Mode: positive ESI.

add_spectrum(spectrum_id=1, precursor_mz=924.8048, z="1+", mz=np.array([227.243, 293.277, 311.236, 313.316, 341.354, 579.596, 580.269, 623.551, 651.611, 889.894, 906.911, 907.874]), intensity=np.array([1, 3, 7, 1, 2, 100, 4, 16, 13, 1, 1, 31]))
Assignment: Best ion formula, uncertain: C59H106NO6+. (p = 0.86). Retention time: 1680 s.
Fragment ions: 651.611: C45H79O2+

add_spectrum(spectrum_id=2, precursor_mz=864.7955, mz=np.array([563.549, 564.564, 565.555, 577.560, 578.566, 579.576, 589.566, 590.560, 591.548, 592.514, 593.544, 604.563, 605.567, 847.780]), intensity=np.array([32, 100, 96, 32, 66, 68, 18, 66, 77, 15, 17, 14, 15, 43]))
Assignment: Best ion formula, uncertain: C54H104NO6+. The selected precursor is its M+2 isotope peak. Retention time: 1682 s.

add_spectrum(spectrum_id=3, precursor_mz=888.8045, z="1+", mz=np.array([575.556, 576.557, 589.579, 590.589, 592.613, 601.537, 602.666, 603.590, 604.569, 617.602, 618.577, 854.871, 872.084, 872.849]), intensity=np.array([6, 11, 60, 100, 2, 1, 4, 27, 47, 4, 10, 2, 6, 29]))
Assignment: Best ion formula, uncertain: C56H106NO6+. Likely class: Glycerolipids. (p = 0.83). Retention time: 1679 s.
Fragment ions: 590.589: C39H76NO2+ | 604.569: C39H74NO3+

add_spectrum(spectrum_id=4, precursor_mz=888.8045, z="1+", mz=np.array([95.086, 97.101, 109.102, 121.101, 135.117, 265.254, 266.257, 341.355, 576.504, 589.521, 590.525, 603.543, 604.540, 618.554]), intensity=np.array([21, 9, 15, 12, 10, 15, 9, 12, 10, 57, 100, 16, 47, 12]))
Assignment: Composition C56H106NO6+; not identified further. Retention time: 1679 s.

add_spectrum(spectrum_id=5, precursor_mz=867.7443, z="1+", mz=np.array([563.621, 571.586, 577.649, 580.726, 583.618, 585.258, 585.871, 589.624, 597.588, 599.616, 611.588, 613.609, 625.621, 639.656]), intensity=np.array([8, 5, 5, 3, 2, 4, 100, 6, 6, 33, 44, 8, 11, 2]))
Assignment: Composition C54H100NaO6+; not identified further. This scan alone may not settle the call. Much of the strong signal is not assigned to this ion. Retention time: 1681 s.

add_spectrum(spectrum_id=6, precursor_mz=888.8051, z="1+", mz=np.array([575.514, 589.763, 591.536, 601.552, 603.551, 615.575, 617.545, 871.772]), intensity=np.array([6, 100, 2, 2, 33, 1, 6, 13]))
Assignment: Composition C56H106NO6+; not identified further. This scan alone may not settle the call. Retention time: 1680 s.

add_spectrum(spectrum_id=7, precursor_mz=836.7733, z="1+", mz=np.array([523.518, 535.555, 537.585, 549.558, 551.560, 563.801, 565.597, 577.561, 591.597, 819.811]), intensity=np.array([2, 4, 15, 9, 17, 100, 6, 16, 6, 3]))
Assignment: Best ion formula, uncertain: C52H102NO6+. Much of the strong signal is not assigned to this ion. Retention time: 1684 s.

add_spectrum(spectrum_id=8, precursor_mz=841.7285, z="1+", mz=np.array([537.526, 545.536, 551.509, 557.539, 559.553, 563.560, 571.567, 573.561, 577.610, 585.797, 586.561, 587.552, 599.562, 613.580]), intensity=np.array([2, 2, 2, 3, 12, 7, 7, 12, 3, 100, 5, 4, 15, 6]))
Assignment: Composition C52H98NaO6+; not identified further. This scan alone may not settle the call. Much of the strong signal is not assigned to this ion. Retention time: 1683 s.

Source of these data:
Species: Homo sapiens
MS platform: LTQ Orbitrap Velos
Run details: material: cells; time: 48 h; treatment: viral protein S plasmid; strain: HEK293T
Data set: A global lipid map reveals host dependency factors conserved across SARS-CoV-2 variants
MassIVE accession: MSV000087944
